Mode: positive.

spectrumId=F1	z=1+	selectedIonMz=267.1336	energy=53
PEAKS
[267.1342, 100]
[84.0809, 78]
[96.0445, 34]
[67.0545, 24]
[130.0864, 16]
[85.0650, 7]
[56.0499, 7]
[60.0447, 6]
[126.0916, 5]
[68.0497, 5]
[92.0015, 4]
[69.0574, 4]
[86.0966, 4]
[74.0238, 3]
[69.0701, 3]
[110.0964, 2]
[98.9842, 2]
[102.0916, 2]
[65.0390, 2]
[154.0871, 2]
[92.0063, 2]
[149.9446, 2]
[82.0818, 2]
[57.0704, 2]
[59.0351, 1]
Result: Ion C13H19N2O4+, likely [M+H]+ of C13H18N2O4; structure open. Class: Carboxylic acids and derivatives. (p = 0.71). Retention 10.4 min.
Annotated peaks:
- 56.0499 C3H6N+
- 60.0447 C2H6NO+
- 67.0545 C5H7+
- 68.0497 C4H6N+ (loss of C9H13NO4)
- 84.0809 C5H10N+ (loss of C8H9NO4)
- 85.0650 C5H9O+ (loss of C8H10N2O3)
- 86.0966 C5H12N+ (loss of C8H7NO4)
- 96.0445 C5H6NO+ (loss of C8H13NO3)
- 126.0916 C7H12NO+ (loss of C6H7NO3)
- 130.0864 C6H12NO2+ (loss of C7H7NO2)
- 267.1342 C13H19N2O4+ (precursor)
Ranked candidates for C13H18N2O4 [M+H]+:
- CC(=O)NC(CCCCn1ccc(=O)cc1)C(=O)O (in silico), p=0.12
- CC(=O)NC(CCCC[n+]1cccc(O)c1)C(=O)[O-] (in silico), p=0.03
- other, p=0.85

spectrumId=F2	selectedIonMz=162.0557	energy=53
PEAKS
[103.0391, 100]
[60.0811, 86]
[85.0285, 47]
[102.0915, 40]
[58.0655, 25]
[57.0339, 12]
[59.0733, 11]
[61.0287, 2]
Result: Formula: undetermined. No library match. The spectrum may be mixed. Retention 10.5 min.

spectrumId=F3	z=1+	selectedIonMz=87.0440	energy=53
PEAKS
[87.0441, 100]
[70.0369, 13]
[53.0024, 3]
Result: Ion formula probably C4H7O2+. Retention 10.3 min.

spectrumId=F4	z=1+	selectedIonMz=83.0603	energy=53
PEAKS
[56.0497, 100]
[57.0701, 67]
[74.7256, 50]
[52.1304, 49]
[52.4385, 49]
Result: The ion is C4H7N2+. This scan alone may not settle the call. Much of the strong signal is not assigned to this ion. Retention 10.4 min.

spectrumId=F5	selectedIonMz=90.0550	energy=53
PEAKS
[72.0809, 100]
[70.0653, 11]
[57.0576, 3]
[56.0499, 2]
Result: The ion is C3H8NO2+. Much of the strong signal is not assigned to this ion. The spectrum may be mixed. Retention 10.4 min.

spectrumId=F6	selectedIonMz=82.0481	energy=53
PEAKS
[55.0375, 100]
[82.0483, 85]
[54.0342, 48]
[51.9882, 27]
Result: The ion is C4H5N2+. What was isolated is the M+1 isotope of that ion. Retention 10.4 min.

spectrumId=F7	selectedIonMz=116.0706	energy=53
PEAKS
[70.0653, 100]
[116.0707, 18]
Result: [M+H]+ of C5H9NO2, probably Proline, O=C(O)C1CCCN1. Class: Carboxylic acids and derivatives. This scan alone may not settle the call. (p = 0.76). Retention 10.3 min.
Annotated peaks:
- 70.0653 C4H8N+ pyrrolinium (proline/pyrrolidine immonium)
- 116.0707 C5H10NO2+ (precursor)
Ranked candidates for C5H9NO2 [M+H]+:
- Proline, O=C(O)C1CCCN1, p=0.76
- other, p=0.24

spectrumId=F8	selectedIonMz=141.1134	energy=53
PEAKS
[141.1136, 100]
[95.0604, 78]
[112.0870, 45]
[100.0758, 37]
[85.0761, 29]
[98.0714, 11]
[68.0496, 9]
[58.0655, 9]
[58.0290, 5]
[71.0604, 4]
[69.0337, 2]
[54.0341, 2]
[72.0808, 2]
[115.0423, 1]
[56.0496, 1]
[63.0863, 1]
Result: [M+H]+ of C6H12N4, probably Methenamine, C1N2CN3CN1CN(C2)C3. Class: Diazinanes. (p = 0.83). Retention 10.3 min.
Annotated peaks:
- 58.0655 C3H8N+ (loss of C3H5N3)
- 68.0496 C4H6N+ (loss of C2H7N3)
- 71.0604 C3H7N2+ (loss of C3H6N2)
- 85.0761 C4H9N2+ (loss of C2H4N2)
- 95.0604 C5H7N2+ (loss of CH6N2)
- 98.0714 C4H8N3+ (loss of C2H5N)
- 112.0870 C5H10N3+ (loss of CH3N)
- 141.1136 C6H13N4+ (precursor)
Ranked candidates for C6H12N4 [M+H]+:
- Methenamine, C1N2CN3CN1CN(C2)C3, p=0.83
- other, p=0.17

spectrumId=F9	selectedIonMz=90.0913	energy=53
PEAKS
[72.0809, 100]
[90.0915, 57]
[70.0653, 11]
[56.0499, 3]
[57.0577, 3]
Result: [M+H]+ of C4H11NO, probably Dimethylethanolamine, CN(C)CCO. Class: Organonitrogen compounds. (p = 0.77). Retention 10.3 min.
Annotated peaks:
- 72.0809 C4H10N+ (loss of H2O)
- 90.0915 C4H12NO+ (precursor)
Ranked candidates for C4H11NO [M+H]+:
- Dimethylethanolamine, CN(C)CCO, p=0.77
- other, p=0.23

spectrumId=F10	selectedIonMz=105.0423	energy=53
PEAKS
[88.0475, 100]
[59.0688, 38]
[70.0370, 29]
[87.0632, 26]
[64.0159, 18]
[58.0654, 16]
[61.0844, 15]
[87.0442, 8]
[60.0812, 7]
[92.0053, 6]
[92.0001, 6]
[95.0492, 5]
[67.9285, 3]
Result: Formula: undetermined. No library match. The spectrum may be mixed. Retention 10.4 min.

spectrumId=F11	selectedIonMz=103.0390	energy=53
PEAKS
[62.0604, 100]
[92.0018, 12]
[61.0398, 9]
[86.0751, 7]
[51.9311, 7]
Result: The ion is C4H7O3+. This scan alone may not settle the call. Much of the strong signal is not assigned to this ion. Retention 10.5 min.

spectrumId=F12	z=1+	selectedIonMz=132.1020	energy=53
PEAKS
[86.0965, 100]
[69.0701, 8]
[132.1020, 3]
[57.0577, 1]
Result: Ion C6H14NO2+, likely [M+H]+ of C6H13NO2; structure open. Class: Carboxylic acids and derivatives. (p = 0.77). Retention 10.4 min.
Annotated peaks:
- 69.0701 C5H9+ (loss of CH5NO2)
- 86.0965 C5H12N+ (loss of CH2O2)
- 132.1020 C6H14NO2+ (precursor)
Ranked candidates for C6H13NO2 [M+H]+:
- Leucine, CC(C)CC(N)C(=O)O, p=0.27
- Isoleucine, CCC(C)C(N)C(=O)O, p=0.06
- other, p=0.67

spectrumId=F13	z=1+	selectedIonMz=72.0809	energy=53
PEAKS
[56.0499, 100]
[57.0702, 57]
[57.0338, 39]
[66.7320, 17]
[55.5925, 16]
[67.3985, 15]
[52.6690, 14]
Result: Ion C4H10N+, likely [M+H]+ of C4H9N; structure open. Retention 10.4 min.

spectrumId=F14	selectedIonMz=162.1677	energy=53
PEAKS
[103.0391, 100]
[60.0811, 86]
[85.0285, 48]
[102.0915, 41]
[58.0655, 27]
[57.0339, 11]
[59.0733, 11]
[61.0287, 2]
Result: Formula: undetermined. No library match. The spectrum may be mixed. Retention 10.5 min.

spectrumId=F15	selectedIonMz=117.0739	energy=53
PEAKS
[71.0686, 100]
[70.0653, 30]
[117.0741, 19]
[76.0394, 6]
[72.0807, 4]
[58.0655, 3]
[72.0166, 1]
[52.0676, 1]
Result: The ion is C5H10NO2+. What was isolated is the M+1 isotope of that ion. Retention 10.5 min.

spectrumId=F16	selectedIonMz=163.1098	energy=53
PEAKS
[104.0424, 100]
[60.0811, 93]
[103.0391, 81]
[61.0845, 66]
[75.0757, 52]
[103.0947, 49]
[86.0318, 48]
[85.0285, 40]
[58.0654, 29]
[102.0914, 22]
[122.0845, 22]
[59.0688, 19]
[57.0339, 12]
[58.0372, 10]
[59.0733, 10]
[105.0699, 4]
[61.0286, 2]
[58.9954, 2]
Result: Low-mass fragments fit 103.0391 C4H7O3+, 102.0914 C5H12NO+, 60.0811 C3H10N+, 58.0654 C3H8N+, 57.0339 C3H5O+. Formula: undetermined. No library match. The spectrum may be mixed. Retention 10.4 min.

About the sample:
Species: Mus musculus
MS platform: Thermo Q Exactive Orbitrap
Preparation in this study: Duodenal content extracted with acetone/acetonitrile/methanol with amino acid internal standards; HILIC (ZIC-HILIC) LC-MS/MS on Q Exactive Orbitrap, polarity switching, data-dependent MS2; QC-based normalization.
Treatment: vehicle (saline)
Material: duodenum intestinal content
Time: 4 h after injection
Sample metadata: treatment group: Vehicle; sample source: Intestinal content
Dataset: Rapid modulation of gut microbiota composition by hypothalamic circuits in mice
